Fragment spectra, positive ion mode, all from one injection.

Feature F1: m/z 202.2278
[202.2284,100] "C11H28N3+ precursor"
[86.0972,83] "C5H12N+"
[157.1711,20]
[58.0662,6]
[156.0799,5]
[63.9964,5]
Best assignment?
[M+H]+ of C11H27N3; best candidate, uncertain: 2,6,10-Trimethyl-2,6,10-triazaundecane, CN(C)CCCN(C)CCCN(C)C. This scan alone may not settle the call. It comes off at 134 s.
Possible structures for C11H27N3 [M+H]+ (probability): 0.50 2,6,10-Trimethyl-2,6,10-triazaundecane, CN(C)CCCN(C)CCCN(C)C; 0.05 N-ethyl-n-[3-(propylamino)propyl]propane-1,3-diamine, CCCNCCCNCCCNCC; 0.04 CC(CN(C)C(C)CN(C)C)N(C)C; 0.41 other

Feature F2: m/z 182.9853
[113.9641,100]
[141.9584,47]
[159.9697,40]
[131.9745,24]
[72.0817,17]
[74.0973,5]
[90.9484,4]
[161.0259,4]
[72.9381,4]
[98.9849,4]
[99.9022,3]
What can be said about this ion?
Likely inorganic or metal-containing ion. It comes off at 136 s.

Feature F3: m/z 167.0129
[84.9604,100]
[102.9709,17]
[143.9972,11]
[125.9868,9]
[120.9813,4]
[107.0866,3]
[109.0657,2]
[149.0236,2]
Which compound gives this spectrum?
Likely inorganic or metal-containing ion. It comes off at 141 s.

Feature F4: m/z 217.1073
[217.1071,100] "C10H17O5+ precursor"
[173.0815,61] "C8H13O4+"
[155.0701,38] "C8H11O3+"
[111.0448,11] "C6H7O2+"
[110.9308,4]
Identity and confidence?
[M+H]+ of C10H16O5; best candidate, uncertain: Lactone G (AA-DEG), O=C1CCCCC(=O)OCCOCCO1. This scan alone may not settle the call. It comes off at 155 s.
Possible structures for C10H16O5 [M+H]+ (probability): 0.58 Lactone G (AA-DEG), O=C1CCCCC(=O)OCCOCCO1; 0.42 other

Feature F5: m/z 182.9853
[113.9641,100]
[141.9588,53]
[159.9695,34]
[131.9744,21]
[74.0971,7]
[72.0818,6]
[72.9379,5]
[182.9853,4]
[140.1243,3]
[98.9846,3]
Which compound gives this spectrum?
Likely inorganic or metal-containing ion. It comes off at 157 s.

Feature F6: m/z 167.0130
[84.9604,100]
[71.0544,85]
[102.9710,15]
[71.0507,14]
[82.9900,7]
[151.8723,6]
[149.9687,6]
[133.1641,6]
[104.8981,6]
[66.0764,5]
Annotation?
Likely inorganic or metal-containing ion. This scan alone may not settle the call. It comes off at 162 s.

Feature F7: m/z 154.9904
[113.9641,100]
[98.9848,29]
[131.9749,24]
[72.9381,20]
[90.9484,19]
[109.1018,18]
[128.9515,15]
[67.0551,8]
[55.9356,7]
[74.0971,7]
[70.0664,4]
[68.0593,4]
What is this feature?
Likely inorganic or metal-containing ion. It comes off at 166 s.

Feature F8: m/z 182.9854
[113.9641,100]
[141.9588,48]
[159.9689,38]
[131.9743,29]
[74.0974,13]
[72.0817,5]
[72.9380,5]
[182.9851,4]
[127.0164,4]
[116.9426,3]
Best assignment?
Likely inorganic or metal-containing ion. It comes off at 167 s.

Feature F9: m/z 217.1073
[217.1071,100] "C10H17O5+ precursor"
[173.0811,65] "C8H13O4+"
[155.0704,33] "C8H11O3+"
[111.0444,24] "C6H7O2+"
[106.0100,7]
[199.0973,6] "C10H15O4+"
[129.0550,6] "C6H9O3+"
[135.0526,6]
Identity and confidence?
[M+H]+ of C10H16O5; best candidate, uncertain: Lactone G (AA-DEG), O=C1CCCCC(=O)OCCOCCO1. This scan alone may not settle the call. It comes off at 176 s.
Possible structures for C10H16O5 [M+H]+ (probability): 0.58 Lactone G (AA-DEG), O=C1CCCCC(=O)OCCOCCO1; 0.42 other

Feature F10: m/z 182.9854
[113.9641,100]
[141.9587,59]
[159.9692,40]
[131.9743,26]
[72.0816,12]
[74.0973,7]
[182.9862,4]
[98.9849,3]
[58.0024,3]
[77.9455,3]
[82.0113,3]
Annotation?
Likely inorganic or metal-containing ion. It comes off at 178 s.

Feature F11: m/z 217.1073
[217.1070,100] "C10H17O5+ precursor"
[173.0807,57] "C8H13O4+"
[155.0709,28] "C8H11O3+"
[111.0450,12] "C6H7O2+"
[129.0544,8] "C6H9O3+"
[146.9934,5]
What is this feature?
Likely formula C10H16O5 ([M+H]+, ion C10H17O5+). It comes off at 187 s.

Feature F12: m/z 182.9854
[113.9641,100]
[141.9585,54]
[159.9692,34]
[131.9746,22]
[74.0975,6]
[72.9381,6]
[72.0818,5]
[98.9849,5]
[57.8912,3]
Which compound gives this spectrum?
Likely inorganic or metal-containing ion. It comes off at 188 s.

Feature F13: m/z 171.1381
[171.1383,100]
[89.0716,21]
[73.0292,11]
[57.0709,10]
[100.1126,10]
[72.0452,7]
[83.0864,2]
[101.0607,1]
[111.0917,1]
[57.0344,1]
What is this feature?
Best ion formula, uncertain: C10H19O2+. It comes off at 189 s.

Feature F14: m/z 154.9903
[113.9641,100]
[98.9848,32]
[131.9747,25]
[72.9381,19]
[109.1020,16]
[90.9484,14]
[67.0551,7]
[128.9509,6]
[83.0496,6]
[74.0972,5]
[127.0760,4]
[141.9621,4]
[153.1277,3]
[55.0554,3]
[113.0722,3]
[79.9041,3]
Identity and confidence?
Likely inorganic or metal-containing ion. It comes off at 194 s.

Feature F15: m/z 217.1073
[217.1067,100] "C10H17O5+ precursor"
[173.0813,88] "C8H13O4+"
[155.0707,37] "C8H11O3+"
[71.9544,28]
[111.0446,13] "C6H7O2+"
[199.0973,13] "C10H15O4+"
[100.0153,6]
Which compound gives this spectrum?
[M+H]+ of C10H16O5; best candidate, uncertain: Lactone G (AA-DEG), O=C1CCCCC(=O)OCCOCCO1. This scan alone may not settle the call. It comes off at 207 s.
Possible structures for C10H16O5 [M+H]+ (probability): 0.58 Lactone G (AA-DEG), O=C1CCCCC(=O)OCCOCCO1; 0.42 other

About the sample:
Source: Mus musculus
MS platform: Q Exactive
Genotype: wild type
Material: whole brain
Extract: chloroform lipid extract, 3x diluted
Data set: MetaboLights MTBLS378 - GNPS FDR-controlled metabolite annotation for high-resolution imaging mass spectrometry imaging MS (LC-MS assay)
